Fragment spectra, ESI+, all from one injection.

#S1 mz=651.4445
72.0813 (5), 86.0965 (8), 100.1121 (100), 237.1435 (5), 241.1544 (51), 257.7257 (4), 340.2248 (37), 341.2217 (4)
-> By mass alone: 100.1121 C6H14N+, 86.0965 C5H12N+, 72.0813 C4H10N+. Formula: undetermined. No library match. RT = 5.0 min

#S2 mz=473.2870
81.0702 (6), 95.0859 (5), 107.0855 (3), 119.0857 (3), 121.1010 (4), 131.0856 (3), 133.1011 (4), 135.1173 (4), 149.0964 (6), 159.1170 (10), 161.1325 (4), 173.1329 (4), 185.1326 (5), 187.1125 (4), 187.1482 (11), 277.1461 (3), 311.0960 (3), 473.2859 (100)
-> Best ion formula, uncertain: C26H42NaO6+. RT = 5.1 min.
Peak assignments: 473.2859 = precursor | 187.1482 = C14H19+ | 187.1125 = C13H15O+ | 185.1326 = C14H17+ | 173.1329 = C13H17+ | 161.1325 = C12H17+ | 159.1170 = C12H15+ | 149.0964 = C10H13O+ | 135.1173 = C10H15+ | 133.1011 = C10H13+ | 131.0856 = C10H11+ | 121.1010 = C9H13+ | 119.0857 = C9H11+ | 107.0855 = C8H11+ | 95.0859 = C7H11+ | 81.0702 = C6H9+

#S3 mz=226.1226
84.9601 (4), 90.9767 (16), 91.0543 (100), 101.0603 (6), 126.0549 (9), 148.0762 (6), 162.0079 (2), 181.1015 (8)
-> Best ion formula, uncertain: C15H16NO+. A better scan would help confirm this. RT = 5.1 min.
Peak assignments: 181.1015 = C14H13+ | 148.0762 = C9H10NO+ | 91.0543 = C7H7+

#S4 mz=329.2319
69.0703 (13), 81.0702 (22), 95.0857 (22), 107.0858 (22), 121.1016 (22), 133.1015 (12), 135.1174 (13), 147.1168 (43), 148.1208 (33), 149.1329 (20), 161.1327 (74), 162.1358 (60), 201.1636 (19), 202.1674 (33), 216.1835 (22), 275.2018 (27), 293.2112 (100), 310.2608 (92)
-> Best ion formula, uncertain: C18H33O5+. This ion alone may not settle the call. RT = 5.2 min.
Peak assignments: 293.2112 = C18H29O3+ | 275.2018 = C18H27O2+ | 201.1636 = C15H21+ | 161.1327 = C12H17+ | 149.1329 = C11H17+ | 147.1168 = C11H15+ | 135.1174 = C10H15+ | 133.1015 = C10H13+ | 121.1016 = C9H13+ | 107.0858 = C8H11+ | 95.0857 = C7H11+ | 81.0702 = C6H9+ | 69.0703 = C5H9+

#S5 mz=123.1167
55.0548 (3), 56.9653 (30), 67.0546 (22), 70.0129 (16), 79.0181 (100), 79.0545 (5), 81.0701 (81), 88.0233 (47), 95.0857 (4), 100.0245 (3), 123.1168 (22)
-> Best ion formula, uncertain: C9H15+. Some main peaks are unassigned, so the spectrum may be mixed. RT = 5.3 min

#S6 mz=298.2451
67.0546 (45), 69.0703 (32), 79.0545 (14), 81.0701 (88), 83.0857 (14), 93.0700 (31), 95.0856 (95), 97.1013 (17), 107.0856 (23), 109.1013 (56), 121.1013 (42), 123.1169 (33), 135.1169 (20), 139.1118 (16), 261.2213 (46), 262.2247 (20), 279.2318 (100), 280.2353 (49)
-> Best ion formula, uncertain: C18H33O3+. What was isolated is the M+1 isotope of that ion. RT = 5.3 min

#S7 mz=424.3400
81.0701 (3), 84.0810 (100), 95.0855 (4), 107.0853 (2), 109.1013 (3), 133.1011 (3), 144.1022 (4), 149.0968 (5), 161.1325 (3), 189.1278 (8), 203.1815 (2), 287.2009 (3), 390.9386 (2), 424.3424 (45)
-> By mass alone: 84.0810 C5H10N+. Candidate ion formulas, none certain: C25H46NO4+ (77% of fragment height). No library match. RT = 5.7 min

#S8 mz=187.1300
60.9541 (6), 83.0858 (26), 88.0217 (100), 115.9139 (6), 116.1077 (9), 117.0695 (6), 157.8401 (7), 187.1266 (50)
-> Formula: undetermined. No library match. RT = 5.9 min

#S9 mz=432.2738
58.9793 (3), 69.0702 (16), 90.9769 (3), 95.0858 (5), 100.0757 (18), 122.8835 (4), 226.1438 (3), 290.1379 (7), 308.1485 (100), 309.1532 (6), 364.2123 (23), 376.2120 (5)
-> Best ion formula, uncertain: C25H38NO5+. RT = 6.0 min.
Peak assignments: 376.2120 = C21H30NO5+ | 364.2123 = C20H30NO5+ | 308.1485 = C16H22NO5+ | 290.1379 = C16H20NO4+ | 100.0757 = C5H10NO+ | 95.0858 = C7H11+ | 69.0702 = C5H9+

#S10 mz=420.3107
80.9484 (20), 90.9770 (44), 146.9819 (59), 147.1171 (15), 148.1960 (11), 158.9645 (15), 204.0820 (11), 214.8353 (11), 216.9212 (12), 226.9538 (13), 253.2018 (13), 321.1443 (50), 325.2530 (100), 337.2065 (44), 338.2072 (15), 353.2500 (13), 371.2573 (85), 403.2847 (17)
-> Ion C25H42NO4+, likely [M+NH4]+ of C25H38O4; structure open. Some main peaks are unassigned, so the spectrum may be mixed. RT = 6.5 min

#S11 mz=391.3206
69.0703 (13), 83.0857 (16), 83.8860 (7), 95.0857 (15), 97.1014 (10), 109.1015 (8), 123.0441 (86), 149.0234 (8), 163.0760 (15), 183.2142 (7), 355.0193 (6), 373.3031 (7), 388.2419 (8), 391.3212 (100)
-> Ion C25H43O3+, likely [M+H]+ of C25H42O3; structure open. RT = 6.7 min.
Candidates for C25H42O3 [M+H]+, with the chance of each: OCCCCCCCCC=CCCCCCCCCCc1cc(O)cc(O)c1 (in silico) 0.06 | CC(=O)CCCCCCCCCCCCCCCCCc1cc(O)cc(O)c1 (in silico) 0.04 | other 0.90
Peak assignments: 391.3212 = precursor | 163.0760 = C10H11O2+ | 123.0441 = C7H7O2+ | 109.1015 = C8H13+ | 97.1014 = C7H13+ | 95.0857 = C7H11+ | 83.0857 = C6H11+ | 69.0703 = C5H9+

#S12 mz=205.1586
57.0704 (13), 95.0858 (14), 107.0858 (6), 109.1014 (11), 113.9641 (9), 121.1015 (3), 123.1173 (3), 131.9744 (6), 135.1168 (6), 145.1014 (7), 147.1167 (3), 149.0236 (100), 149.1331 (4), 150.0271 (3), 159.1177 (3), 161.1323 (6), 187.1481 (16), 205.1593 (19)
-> Ion formula C14H21O+; adduct and structure open. This ion alone may not settle the call. Some main peaks are unassigned, so the spectrum may be mixed. RT = 6.8 min

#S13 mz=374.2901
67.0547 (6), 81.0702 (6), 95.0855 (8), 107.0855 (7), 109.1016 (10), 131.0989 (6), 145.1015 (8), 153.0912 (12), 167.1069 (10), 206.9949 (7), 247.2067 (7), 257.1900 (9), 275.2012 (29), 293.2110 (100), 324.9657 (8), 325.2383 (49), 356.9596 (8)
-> Ion formula C20H40NO5+; adduct and structure open. A better scan would help confirm this. RT = 7.0 min.
Peak assignments: 325.2383 = C19H33O4+ | 293.2110 = C18H29O3+ | 275.2012 = C18H27O2+ | 257.1900 = C18H25O+ | 247.2067 = C17H27O+ | 167.1069 = C10H15O2+ | 153.0912 = C9H13O2+ | 145.1015 = C11H13+ | 109.1016 = C8H13+ | 107.0855 = C8H11+ | 95.0855 = C7H11+ | 81.0702 = C6H9+ | 67.0547 = C5H7+

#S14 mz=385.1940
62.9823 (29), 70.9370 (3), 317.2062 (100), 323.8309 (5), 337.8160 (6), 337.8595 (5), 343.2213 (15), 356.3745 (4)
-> Candidate ion formulas, none certain: C22H29N2O2S+ (33% of fragment height). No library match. RT = 7.1 min

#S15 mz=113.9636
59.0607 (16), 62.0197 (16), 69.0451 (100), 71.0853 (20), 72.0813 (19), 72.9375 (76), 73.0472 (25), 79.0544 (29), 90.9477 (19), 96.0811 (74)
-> Formula: undetermined. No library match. RT = 9.0 min

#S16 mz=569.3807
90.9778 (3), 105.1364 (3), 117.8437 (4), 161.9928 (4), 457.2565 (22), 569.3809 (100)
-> Best ion formula, uncertain: C33H54NaO6+. RT = 10.2 min.
Candidates for C33H54O6 [M+Na]+, with the chance of each: Tris(2-ethylhexyl)trimellitate, CCCCC(CC)COC(=O)c1ccc(C(=O)OCC(CC)CCCC)c(C(=O)OCC(CC)CCCC)c1 0.49 | other 0.51
Peak assignments: 569.3809 = precursor | 457.2565 = C25H38NaO6+

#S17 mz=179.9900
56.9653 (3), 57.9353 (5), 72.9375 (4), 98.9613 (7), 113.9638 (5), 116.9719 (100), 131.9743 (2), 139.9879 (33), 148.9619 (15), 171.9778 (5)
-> Likely inorganic or metal-containing ion. RT = 11.9 min

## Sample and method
Source: Rattus norvegicus
Instrument: Q Exactive
Preparation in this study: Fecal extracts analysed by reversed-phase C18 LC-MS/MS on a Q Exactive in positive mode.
Treatment: control diet
Material: feces
Project: ONR Primary - Rat - fecal
